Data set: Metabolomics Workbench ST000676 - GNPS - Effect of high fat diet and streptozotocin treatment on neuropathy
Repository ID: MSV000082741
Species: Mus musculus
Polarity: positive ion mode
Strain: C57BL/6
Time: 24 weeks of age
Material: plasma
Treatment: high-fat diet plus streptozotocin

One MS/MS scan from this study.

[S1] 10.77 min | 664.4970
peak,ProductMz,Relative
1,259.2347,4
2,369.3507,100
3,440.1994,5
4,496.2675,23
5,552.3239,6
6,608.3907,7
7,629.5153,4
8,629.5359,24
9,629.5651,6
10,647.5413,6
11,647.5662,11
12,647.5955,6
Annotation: Tentative composition C39H70NO5S+. This scan alone may not settle the call.
